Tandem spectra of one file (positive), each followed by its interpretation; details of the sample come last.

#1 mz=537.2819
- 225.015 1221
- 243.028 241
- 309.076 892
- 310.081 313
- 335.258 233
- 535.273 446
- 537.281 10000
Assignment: Ion C30H42NaO7+, likely [M+Na]+ of C30H42O7; structure open. Estimated probability 0.70. Elutes at 9.1 min.
Peak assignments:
- m/z 225.015 C11H6NaO4+
- m/z 243.028 C13H7O5+
- m/z 335.258 C21H35O3+
- m/z 537.281 precursor

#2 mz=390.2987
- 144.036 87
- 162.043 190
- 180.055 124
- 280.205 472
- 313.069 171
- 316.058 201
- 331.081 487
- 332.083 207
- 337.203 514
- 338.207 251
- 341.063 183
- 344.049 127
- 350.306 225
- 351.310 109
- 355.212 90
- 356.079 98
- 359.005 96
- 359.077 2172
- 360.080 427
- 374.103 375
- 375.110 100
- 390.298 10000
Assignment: Ion formula C22H41NNaO3+; adduct and structure open. Another ion of the same compound would help confirm this. Elutes at 7.6 min.

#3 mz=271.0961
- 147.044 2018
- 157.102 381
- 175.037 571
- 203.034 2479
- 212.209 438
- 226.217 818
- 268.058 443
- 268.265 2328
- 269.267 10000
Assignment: Ion formula probably C16H15O4+. Some main peaks are unassigned, so the spectrum may be mixed. Elutes at 6.3 min.

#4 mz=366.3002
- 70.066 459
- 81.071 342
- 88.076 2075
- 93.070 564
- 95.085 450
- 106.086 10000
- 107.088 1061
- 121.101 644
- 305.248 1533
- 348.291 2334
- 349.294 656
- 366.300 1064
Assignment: A weak lead: FA 18:3 amide of diethanolamine, C22H39NO3, [M+H]+. Estimated probability 0.63. Elutes at 7.2 min.
Peak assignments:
- m/z 70.066 C4H8N+
- m/z 88.076 C4H10NO+
- m/z 93.070 C7H9+
- m/z 95.085 C7H11+
- m/z 106.086 C4H12NO2+
- m/z 121.101 C9H13+
- m/z 305.248 C20H33O2+ loss of C2H7NO
- m/z 366.300 precursor

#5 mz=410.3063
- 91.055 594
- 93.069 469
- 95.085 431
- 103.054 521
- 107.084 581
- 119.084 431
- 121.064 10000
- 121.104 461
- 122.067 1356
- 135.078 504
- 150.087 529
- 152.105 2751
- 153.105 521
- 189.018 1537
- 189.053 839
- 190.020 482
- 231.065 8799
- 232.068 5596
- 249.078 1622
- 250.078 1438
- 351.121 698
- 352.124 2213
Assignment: Low-mass fragments fit 121.064 C8H9O+, 103.054 C8H7+. Elutes at 8.1 min.

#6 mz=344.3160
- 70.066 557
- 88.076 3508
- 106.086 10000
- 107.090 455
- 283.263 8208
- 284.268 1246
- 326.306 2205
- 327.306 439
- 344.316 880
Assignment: Likely N,N-bis(2-hydroxyethyl)hexadecanamide, CCCCCCCCCCCCCCCC(=O)N(CCO)CCO or a close isomer (C20H41NO3, [M+H]+). Class: Fatty Acyls. Estimated probability 0.78. Elutes at 7.8 min.
Peak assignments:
- m/z 88.076 C4H10NO+
- m/z 106.086 C4H12NO2+
- m/z 283.263 C18H35O2+ loss of C2H7NO
- m/z 326.306 C20H40NO2+ loss of H2O
- m/z 344.316 precursor
Ranked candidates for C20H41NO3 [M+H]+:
- N,N-bis(2-hydroxyethyl)hexadecanamide, CCCCCCCCCCCCCCCC(=O)N(CCO)CCO (78%)
- not listed (22%)

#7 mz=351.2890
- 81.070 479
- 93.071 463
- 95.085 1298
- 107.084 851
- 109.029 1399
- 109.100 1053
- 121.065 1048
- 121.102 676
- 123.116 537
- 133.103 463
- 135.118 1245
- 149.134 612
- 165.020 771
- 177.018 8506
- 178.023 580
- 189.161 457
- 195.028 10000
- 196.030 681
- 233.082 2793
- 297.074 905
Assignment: Low-mass fragments fit 121.102 C9H13+, 121.065 C8H9O+, 95.085 C7H11+. Elutes at 7.5 min.

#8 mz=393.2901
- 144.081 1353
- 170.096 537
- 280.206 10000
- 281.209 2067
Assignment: Ion formula probably C26H37N2O+. Estimated probability 0.72. Elutes at 8.4 min.
Peak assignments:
- m/z 144.081 C10H10N+
- m/z 170.096 C12H12N+
- m/z 280.206 C20H26N+ loss of C6H11NO

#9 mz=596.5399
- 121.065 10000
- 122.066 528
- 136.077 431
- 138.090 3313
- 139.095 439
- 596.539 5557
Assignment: Ion formula probably C40H70NO2+. Another ion of the same compound would help confirm this. Estimated probability 0.74. Elutes at 10.8 min.
Peak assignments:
- m/z 121.065 C8H9O+
- m/z 138.090 C8H12NO+
- m/z 596.539 precursor

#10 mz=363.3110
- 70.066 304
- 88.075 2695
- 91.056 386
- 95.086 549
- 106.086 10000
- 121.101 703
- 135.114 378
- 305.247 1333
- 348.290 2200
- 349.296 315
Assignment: Low-mass fragments fit 121.101 C9H13+, 106.086 C4H12NO2+, 95.086 C7H11+, 88.075 C4H10NO+. Elutes at 7.2 min.

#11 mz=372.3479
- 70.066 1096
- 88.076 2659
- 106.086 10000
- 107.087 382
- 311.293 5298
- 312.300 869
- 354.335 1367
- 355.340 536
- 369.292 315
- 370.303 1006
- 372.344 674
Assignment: Likely N,N-bis(2-hydroxyethyl)octadecanamide, CCCCCCCCCCCCCCCCCC(=O)N(CCO)CCO or a close isomer (C22H45NO3, [M+H]+). Class: Fatty Acyls. Estimated probability 0.76. Elutes at 8.6 min.
Peak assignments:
- m/z 70.066 C4H8N+
- m/z 88.076 C4H10NO+
- m/z 106.086 C4H12NO2+
- m/z 372.344 precursor
Ranked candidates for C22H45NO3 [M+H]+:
- N,N-bis(2-hydroxyethyl)octadecanamide, CCCCCCCCCCCCCCCCCC(=O)N(CCO)CCO (76%)
- not listed (24%)

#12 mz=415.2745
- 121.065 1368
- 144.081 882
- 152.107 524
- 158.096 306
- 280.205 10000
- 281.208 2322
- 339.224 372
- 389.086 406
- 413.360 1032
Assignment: Ion formula probably C28H35N2O+. Estimated probability 0.90. Elutes at 8.4 min.
Peak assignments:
- m/z 121.065 C8H9O+
- m/z 144.081 C10H10N+
- m/z 152.107 C9H14NO+
- m/z 280.205 C20H26N+ loss of C8H9NO

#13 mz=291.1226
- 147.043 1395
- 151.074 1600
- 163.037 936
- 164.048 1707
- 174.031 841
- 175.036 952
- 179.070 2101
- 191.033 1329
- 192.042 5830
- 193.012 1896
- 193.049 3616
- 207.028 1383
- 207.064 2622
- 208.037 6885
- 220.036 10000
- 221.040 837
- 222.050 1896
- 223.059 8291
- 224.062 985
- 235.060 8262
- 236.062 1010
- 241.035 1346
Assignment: Ion C16H19O5+, likely [M+H]+ of C16H18O5; structure open. Estimated probability 0.79. Elutes at 6.1 min.
Peak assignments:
- m/z 179.070 C10H11O3+ loss of C6H8O2
- m/z 191.033 C10H7O4+ loss of C6H12O
- m/z 192.042 C10H8O4+•
- m/z 193.049 C10H9O4+ loss of C6H10O
- m/z 207.028 C10H7O5+ loss of C6H12
- m/z 208.037 C10H8O5+•
- m/z 220.036 C11H8O5+•
- m/z 235.060 C12H11O5+ loss of C4H8
Ranked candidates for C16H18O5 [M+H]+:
- Neoartanin, COc1cc(OCC=C(C)C)c2ccc(=O)oc2c1OC (12%)
- COc1c(CC=C(C)C)c(OC)c2ccc(=O)oc2c1O (in silico) (4%)
- not listed (84%)

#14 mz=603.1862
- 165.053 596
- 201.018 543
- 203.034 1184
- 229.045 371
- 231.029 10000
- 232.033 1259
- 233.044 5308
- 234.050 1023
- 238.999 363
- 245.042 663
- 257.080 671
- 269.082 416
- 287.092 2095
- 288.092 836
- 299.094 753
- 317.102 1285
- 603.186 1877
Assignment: Ion formula probably C33H31O11+. Class: Coumarins and derivatives. Estimated probability 0.75. Elutes at 7.5 min.
Peak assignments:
- m/z 203.034 C11H7O4+
- m/z 231.029 C12H7O5+
- m/z 233.044 C12H9O5+
- m/z 257.080 C15H13O4+
- m/z 269.082 C16H13O4+
- m/z 317.102 C17H17O6+
- m/z 603.186 precursor

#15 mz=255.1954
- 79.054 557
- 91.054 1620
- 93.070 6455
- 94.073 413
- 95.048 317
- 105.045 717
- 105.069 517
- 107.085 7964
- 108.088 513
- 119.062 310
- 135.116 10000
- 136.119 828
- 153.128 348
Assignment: Ion C15H27O3+, likely [M+H]+ of C15H26O3; structure open. Estimated probability 0.83. Elutes at 6.7 min.
Peak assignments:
- m/z 79.054 C6H7+ loss of C9H20O3
- m/z 91.054 C7H7+ loss of C8H20O3
- m/z 93.070 C7H9+ loss of C8H18O3
- m/z 105.069 C8H9+ loss of C7H18O3
- m/z 107.085 C8H11+ loss of C7H16O3
- m/z 135.116 C10H15+ loss of C5H12O3

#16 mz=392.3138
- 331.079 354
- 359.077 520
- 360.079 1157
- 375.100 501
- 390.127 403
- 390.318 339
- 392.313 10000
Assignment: Ion formula C22H43NNaO3+; adduct and structure open. Another ion of the same compound would help confirm this. Elutes at 8.0 min.

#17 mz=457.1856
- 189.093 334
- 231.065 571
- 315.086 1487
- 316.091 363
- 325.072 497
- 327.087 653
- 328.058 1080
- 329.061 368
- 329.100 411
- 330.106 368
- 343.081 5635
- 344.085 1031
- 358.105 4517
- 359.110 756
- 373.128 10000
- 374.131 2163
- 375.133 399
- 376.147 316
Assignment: Ion formula probably C25H29O8+. Estimated probability 0.84. Elutes at 6.7 min.
Peak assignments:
- m/z 231.065 C13H11O4+
- m/z 315.086 C17H15O6+ loss of C8H14O2
- m/z 327.087 C18H15O6+ loss of C7H14O2
- m/z 328.058 C17H12O7+•
- m/z 343.081 C18H15O7+ loss of C7H14O
- m/z 358.105 C19H18O7+•
- m/z 373.128 C20H21O7+ loss of C5H8O

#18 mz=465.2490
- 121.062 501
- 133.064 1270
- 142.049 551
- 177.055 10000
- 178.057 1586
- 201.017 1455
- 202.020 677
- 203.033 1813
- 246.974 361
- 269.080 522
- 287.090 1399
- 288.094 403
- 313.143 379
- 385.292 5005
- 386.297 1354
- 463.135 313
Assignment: Mass differences fit SO3 to 385.292. Low-mass fragments fit 133.064 C9H9O+. Elutes at 7.2 min.

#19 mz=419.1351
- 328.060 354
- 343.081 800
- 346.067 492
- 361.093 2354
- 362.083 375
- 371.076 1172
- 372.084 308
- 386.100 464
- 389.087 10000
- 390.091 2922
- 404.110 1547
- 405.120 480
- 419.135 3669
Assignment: Tentatively 7-Hydroxy-3,3',4',5,6,8-hexamethoxyflavone, COc1ccc(-c2oc3c(OC)c(O)c(OC)c(OC)c3c(=O)c2OC)cc1OC or a related isomer (C21H22O9, [M+H]+). Class: Flavonoids. Estimated probability 0.53. Elutes at 8.7 min.
Peak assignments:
- m/z 343.081 C18H15O7+ loss of C3H8O2
- m/z 361.093 C18H17O8+ loss of C3H6O
- m/z 371.076 C19H15O8+ loss of C2H8O
- m/z 389.087 C19H17O9+ loss of C2H6
- m/z 404.110 C20H20O9+•
- m/z 419.135 precursor
Ranked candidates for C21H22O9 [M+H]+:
- COc1ccc(-c2oc3c(OC)c(OC)c(OC)c(O)c3c(=O)c2OC)cc1OC (30%)
- Natsudaidain, COc1ccc(-c2oc3c(OC)c(OC)c(OC)c(OC)c3c(=O)c2O)cc1OC (7%)
- 7-Hydroxy-3,3',4',5,6,8-hexamethoxyflavone, COc1ccc(-c2oc3c(OC)c(O)c(OC)c(OC)c3c(=O)c2OC)cc1OC (5%)
- Gardenin A, COc1cc(-c2cc(=O)c3c(O)c(OC)c(OC)c(OC)c3o2)cc(OC)c1OC (3%)
- not listed (55%)

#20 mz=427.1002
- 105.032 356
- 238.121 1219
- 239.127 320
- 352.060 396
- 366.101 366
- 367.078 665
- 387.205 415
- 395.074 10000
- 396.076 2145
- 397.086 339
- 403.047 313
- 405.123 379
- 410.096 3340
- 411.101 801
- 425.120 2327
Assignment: Tentatively 5,7-Dihydroxy-3,6,8,3',4'-pentamethoxyflavone, COc1ccc(-c2oc3c(OC)c(O)c(OC)c(O)c3c(=O)c2OC)cc1OC or a related isomer (C20H20O9, [M+Na]+). Class: Flavonoids. Another ion of the same compound would help confirm this. Estimated probability 0.51. Elutes at 6.2 min.
Peak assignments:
- m/z 367.078 C18H16NaO7+ loss of C2H4O2
- m/z 395.074 C19H16NaO8+ loss of CH4O
- m/z 410.096 C20H19NaO8+•

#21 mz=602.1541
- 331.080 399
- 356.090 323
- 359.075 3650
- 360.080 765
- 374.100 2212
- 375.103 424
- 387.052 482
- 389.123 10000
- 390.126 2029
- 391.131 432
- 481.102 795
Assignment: Ion formula probably C25H32NO14S+. Estimated probability 0.51. Elutes at 6.4 min.
Peak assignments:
- m/z 359.075 C18H15O8+
- m/z 374.100 C19H18O8+•
- m/z 389.123 C20H21O8+

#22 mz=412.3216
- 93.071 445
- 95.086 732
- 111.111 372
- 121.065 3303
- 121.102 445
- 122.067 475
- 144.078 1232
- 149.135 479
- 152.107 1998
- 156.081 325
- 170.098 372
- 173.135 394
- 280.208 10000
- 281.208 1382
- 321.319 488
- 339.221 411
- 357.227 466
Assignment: Ion formula probably C27H42NO2+. A better scan would help confirm this. Elutes at 8.4 min.

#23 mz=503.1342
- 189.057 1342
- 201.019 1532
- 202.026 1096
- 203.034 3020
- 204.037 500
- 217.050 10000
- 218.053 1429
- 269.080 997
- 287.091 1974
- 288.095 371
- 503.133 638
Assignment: Ion formula probably C28H23O9+. Estimated probability 0.64. Elutes at 7.3 min.
Peak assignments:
- m/z 202.026 C11H6O4+•
- m/z 203.034 C11H7O4+
- m/z 217.050 C12H9O4+
- m/z 269.080 C16H13O4+
- m/z 287.091 C16H15O5+
- m/z 503.133 precursor
Ranked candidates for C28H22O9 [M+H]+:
- COc1c2c(cc3occc13)OC1(C=C2)OC(COc2c3ccoc3cc3oc(=O)ccc23)C(C)(C)O1 (in silico) (8%)
- COc1c2c(cc3ccoc13)C=CC1(O2)OC(COc2c3ccoc3cc3oc(=O)ccc23)C(C)(C)O1 (in silico) (4%)
- not listed (88%)

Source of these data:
Source given for the study: food metagenome
MS platform: maXis
Study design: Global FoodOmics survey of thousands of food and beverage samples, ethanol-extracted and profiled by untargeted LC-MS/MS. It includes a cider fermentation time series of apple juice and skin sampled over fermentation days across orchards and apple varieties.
Sample: material: food; extract: ethanol-water; method: C18 reverse phase, positive ESI, maXis Impact HD
Project: GFOP - Food - Plate1-26;28
